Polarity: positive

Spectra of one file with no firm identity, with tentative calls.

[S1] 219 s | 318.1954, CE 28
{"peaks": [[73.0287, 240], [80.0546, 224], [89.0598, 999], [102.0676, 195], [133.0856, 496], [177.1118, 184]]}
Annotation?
Fragments with one fitting formula: 89.0598 C4H9O2+, 73.0287 C3H5O2+. Formula: undetermined. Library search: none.

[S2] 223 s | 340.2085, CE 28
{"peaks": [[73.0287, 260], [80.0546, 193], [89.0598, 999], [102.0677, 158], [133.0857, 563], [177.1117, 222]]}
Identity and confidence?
Fragments with one fitting formula: 133.0857 C6H13O3+, 89.0598 C4H9O2+, 73.0287 C3H5O2+. Formula: undetermined. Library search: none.

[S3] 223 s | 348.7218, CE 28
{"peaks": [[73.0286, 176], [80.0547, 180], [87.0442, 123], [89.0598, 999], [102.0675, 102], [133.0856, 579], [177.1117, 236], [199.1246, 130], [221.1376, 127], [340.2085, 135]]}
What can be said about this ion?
Fragments with one fitting formula: 133.0856 C6H13O3+, 89.0598 C4H9O2+, 87.0442 C4H7O2+, 73.0286 C3H5O2+. Formula: undetermined. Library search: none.

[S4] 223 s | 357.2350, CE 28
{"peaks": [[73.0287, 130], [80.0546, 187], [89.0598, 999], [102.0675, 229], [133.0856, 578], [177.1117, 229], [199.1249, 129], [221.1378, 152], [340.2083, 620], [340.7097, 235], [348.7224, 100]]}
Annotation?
Neutral losses: NH3 to 340.2083. Fragments with one fitting formula: 133.0856 C6H13O3+, 89.0598 C4H9O2+, 73.0287 C3H5O2+. Formula candidates: C16H34N2NaO5+ 0.34. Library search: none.

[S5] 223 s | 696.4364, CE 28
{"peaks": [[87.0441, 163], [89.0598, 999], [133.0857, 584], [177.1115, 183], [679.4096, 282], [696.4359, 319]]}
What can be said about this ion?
Likely HO-PEG15-OH, OCCOCCOCCOCCOCCOCCOCCOCCOCCOCCOCCOCCOCCOCCOCCO (C30H62O16, [M+NH4]+). Class: Organooxygen compounds.
Assigned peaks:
696.4359 C30H66NO16+ (precursor)
679.4096 C30H63O16+ loss of NH3
177.1115 C8H17O4+
133.0857 C6H13O3+
89.0598 C4H9O2+
87.0441 C4H7O2+
Chance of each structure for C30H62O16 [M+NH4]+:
0.88 HO-PEG15-OH, OCCOCCOCCOCCOCCOCCOCCOCCOCCOCCOCCOCCOCCOCCOCCO
0.12 none of these

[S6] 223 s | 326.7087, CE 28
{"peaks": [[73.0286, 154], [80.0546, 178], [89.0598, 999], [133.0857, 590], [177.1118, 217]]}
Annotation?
Fragments with one fitting formula: 89.0598 C4H9O2+, 73.0286 C3H5O2+. Formula: undetermined. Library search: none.

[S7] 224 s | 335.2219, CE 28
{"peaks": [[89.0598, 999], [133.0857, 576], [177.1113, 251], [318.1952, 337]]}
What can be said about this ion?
Tentative composition C20H31O4+.

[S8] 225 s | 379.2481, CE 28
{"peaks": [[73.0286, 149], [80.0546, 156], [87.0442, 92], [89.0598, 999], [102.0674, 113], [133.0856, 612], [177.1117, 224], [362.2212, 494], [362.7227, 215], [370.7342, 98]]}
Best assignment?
Tentative composition C22H35O5+.
Assigned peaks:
87.0442 C4H7O2+
73.0286 C3H5O2+

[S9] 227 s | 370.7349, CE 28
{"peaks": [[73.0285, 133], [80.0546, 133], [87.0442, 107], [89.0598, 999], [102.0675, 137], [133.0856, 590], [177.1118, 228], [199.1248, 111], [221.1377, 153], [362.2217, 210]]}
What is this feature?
Fragments with one fitting formula: 133.0856 C6H13O3+, 89.0598 C4H9O2+, 87.0442 C4H7O2+, 73.0285 C3H5O2+. Formula: undetermined. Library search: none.

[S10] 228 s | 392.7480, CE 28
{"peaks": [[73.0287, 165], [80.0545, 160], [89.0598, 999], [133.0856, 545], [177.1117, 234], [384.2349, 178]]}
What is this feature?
Fragments with one fitting formula: 133.0856 C6H13O3+, 89.0598 C4H9O2+, 73.0287 C3H5O2+. Formula: undetermined. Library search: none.

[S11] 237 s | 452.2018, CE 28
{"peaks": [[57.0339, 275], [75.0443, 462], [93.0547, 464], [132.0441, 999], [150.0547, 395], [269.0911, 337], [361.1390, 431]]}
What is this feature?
Tentative composition C21H30N3O8+.
Assigned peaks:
361.1390 C18H21N2O6+ loss of C3H9NO2
150.0547 C8H8NO2+
132.0441 C8H6NO+
93.0547 C3H9O3+
75.0443 C3H7O2+
57.0339 C3H5O+
Chance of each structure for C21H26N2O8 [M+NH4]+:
0.19 O=C(Nc1ccc(Cc2ccc(NC(=O)OCC(O)CO)cc2)cc1)OCC(O)CO (in silico)
0.81 none of these

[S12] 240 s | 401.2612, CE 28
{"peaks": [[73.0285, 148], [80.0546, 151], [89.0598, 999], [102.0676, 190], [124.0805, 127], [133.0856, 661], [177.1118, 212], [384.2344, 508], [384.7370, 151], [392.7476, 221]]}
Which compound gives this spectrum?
Neutral losses: NH3 to 384.2344. Fragments with one fitting formula: 133.0856 C6H13O3+, 89.0598 C4H9O2+, 73.0285 C3H5O2+. Formula candidates: C18H38N2NaO6+ 0.35. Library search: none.

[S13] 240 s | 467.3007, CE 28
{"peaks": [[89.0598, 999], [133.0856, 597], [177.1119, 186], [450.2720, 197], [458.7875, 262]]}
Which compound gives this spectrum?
Fragments with one fitting formula: 133.0856 C6H13O3+, 89.0598 C4H9O2+. Formula candidates: C26H43O7+ 0.23. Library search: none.

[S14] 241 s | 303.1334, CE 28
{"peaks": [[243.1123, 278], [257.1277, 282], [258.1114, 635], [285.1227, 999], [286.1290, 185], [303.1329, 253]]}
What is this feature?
Ion C16H19N2O4+, likely [M+H]+ of C16H18N2O4; structure open.
Assigned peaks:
303.1329 C16H19N2O4+ (precursor)
285.1227 C16H17N2O3+ loss of H2O
258.1114 C15H16NO3+ loss of CH3NO
257.1277 C15H17N2O2+ loss of CH2O2
243.1123 C14H15N2O2+ loss of C2H4O2
Chance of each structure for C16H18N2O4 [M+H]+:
0.08 C=CC1=C(C)C(=O)NC1=CC1=C(C)C(CCC(=O)O)C(=O)N1
0.08 C=CC1=C(C)C(=CC2=C(C)C(CCC(=O)O)C(=O)N2)NC1=O
0.84 none of these

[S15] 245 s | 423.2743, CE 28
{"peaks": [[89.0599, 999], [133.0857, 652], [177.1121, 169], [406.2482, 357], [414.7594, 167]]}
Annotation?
Neutral losses: NH3 to 406.2482. Fragments with one fitting formula: 133.0857 C6H13O3+, 89.0599 C4H9O2+. Formula: undetermined. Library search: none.

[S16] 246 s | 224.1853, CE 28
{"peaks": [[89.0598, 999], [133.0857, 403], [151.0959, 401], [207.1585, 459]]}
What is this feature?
[M+NH4]+ of C10H22O4; a weak lead is Triethylene glycol monobutyl ether, CCCCOCCOCCOCCO or something close to it.
Assigned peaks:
207.1585 C10H23O4+ loss of NH3
151.0959 C6H15O4+ loss of C4H11N
89.0598 C4H9O2+
Chance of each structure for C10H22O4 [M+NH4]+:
0.47 Triethylene glycol monobutyl ether, CCCCOCCOCCOCCO
0.53 none of these

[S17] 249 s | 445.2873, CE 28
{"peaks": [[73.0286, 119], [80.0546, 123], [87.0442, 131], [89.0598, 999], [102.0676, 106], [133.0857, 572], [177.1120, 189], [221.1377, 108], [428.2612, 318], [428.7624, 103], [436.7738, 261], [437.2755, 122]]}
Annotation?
Neutral losses: NH3 to 428.2612. Formula candidates: C20H42N2NaO7+ 0.62. Top candidate: [M+Na]+ of C20H42N2O7. Under C20H42N2NaO7+: fragment formulas: 428.2612 C20H39NNaO7+, 221.1377 C10H21O5+, 177.1120 C8H17O4+, 133.0857 C6H13O3+, 89.0598 C4H9O2+, 87.0442 C4H7O2+, 73.0286 C3H5O2+. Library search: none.

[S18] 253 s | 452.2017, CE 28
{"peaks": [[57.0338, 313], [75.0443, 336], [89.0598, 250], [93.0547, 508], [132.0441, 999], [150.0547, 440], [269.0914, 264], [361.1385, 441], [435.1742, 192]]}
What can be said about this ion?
Tentative composition C21H30N3O8+.
Assigned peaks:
361.1385 C18H21N2O6+ loss of C3H9NO2
150.0547 C8H8NO2+
132.0441 C8H6NO+
93.0547 C3H9O3+
89.0598 C4H9O2+
75.0443 C3H7O2+
57.0338 C3H5O+
Chance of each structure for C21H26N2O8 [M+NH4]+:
0.19 O=C(Nc1ccc(Cc2ccc(NC(=O)OCC(O)CO)cc2)cc1)OCC(O)CO (in silico)
0.81 none of these

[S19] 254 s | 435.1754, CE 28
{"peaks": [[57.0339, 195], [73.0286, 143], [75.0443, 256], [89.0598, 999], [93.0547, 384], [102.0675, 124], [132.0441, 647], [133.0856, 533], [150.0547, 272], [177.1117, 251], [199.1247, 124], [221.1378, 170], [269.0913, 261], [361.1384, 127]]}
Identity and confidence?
Tentative composition C21H27N2O8+. This ion alone may not settle the call.
Assigned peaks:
361.1384 C18H21N2O6+ loss of C3H6O2
269.0913 C15H13N2O3+
221.1378 C10H21O5+
177.1117 C8H17O4+
150.0547 C8H8NO2+
133.0856 C6H13O3+
132.0441 C8H6NO+
93.0547 C3H9O3+
89.0598 C4H9O2+
75.0443 C3H7O2+
73.0286 C3H5O2+
57.0339 C3H5O+

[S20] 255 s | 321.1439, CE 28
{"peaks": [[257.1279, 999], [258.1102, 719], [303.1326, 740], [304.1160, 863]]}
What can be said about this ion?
The ion is C16H21N2O5+.

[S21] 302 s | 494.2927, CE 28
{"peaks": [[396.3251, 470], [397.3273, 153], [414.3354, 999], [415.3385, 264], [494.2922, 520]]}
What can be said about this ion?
Ion C27H44NO5S+, likely [M+H]+ of C27H43NO5S; structure open.
Assigned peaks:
494.2922 C27H44NO5S+ (precursor)
414.3354 C27H44NO2+ loss of SO3
396.3251 C27H42NO+ loss of H2O4S

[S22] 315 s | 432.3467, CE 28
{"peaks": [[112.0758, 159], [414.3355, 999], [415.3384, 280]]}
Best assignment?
[M+H]+ of C27H45NO3; a weak lead is CC1CNC2C(C)C3C(CC4C5CCC6CC(O)CCC6(C)C5CCC43C)OC2(O)C1 or something close to it. Class: Steroids and steroid derivatives.
Assigned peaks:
414.3355 C27H44NO2+ loss of H2O
112.0758 C6H10NO+
Chance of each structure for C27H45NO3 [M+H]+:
0.35 CC1CNC2C(C)C3C(CC4C5CCC6CC(O)CCC6(C)C5CCC43C)OC2(O)C1
0.06 CC1CNC2(CC1O)OC1CC3C4CCC5CC(O)CCC5(C)C4CCC3(C)C1C2C
0.03 Peimine, CC1CCC2N(C1)CC1C3CC4C(CC(O)C5CC(O)CCC54C)C3CCC1C2(C)O
0.56 none of these

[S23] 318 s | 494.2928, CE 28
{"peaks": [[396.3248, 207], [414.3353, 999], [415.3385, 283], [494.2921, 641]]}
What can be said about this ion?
Ion C27H44NO5S+, likely [M+H]+ of C27H43NO5S; structure open.
Assigned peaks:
494.2921 C27H44NO5S+ (precursor)
414.3353 C27H44NO2+ loss of SO3
396.3248 C27H42NO+ loss of H2O4S

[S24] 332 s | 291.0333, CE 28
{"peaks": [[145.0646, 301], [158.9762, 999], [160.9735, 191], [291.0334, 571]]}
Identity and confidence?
Tentative composition C16H13Cl2O+.
Assigned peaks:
291.0334 C16H13Cl2O+ (precursor)
158.9762 C7H5Cl2+
145.0646 C10H9O+

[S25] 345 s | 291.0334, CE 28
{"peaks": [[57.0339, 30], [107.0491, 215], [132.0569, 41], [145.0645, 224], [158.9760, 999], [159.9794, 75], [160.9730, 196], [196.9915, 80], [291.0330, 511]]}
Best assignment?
Tentative composition C16H13Cl2O+.
Assigned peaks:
291.0330 C16H13Cl2O+ (precursor)
196.9915 C10H7Cl2+ loss of C6H6O
158.9760 C7H5Cl2+
145.0645 C10H9O+
107.0491 C7H7O+

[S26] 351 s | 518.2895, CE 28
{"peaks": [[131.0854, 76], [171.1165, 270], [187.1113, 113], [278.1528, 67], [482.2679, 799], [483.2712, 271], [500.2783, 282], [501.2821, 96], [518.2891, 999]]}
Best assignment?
Neutral losses: H2O to 500.2783, 2 H2O to 482.2679. Fragments with one fitting formula: 171.1165 C13H15+, 131.0854 C10H11+. Formula: undetermined. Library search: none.

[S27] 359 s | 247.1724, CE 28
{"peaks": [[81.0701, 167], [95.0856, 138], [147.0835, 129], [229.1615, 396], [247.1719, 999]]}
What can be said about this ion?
Tentative composition C13H27O2S+.
Assigned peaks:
247.1719 C13H27O2S+ (precursor)
229.1615 C13H25OS+ loss of H2O
147.0835 C7H15OS+
95.0856 C7H11+
81.0701 C6H9+
Chance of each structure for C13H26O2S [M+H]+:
0.12 11-ethylsulfanylundecanoic acid, CCSCCCCCCCCCCC(=O)O
0.05 12-methylsulfanyldodecanoic acid, CSCCCCCCCCCCCC(=O)O
0.05 CCSCCC(O)C1CC(C)(C)OC1(C)C
0.78 none of these

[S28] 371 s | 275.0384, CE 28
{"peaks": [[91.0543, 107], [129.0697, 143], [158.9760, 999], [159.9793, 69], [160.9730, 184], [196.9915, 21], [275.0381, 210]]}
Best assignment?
Tentative composition C16H13Cl2+.
Assigned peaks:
275.0381 C16H13Cl2+ (precursor)
158.9760 C7H5Cl2+
129.0697 C10H9+
91.0543 C7H7+

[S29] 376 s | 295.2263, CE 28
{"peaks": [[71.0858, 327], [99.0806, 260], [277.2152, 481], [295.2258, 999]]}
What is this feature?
Ion C18H31O3+, likely [M+H]+ of C18H30O3; structure open.
Assigned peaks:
295.2258 C18H31O3+ (precursor)
277.2152 C18H29O2+ loss of H2O
99.0806 C6H11O+
71.0858 C5H11+
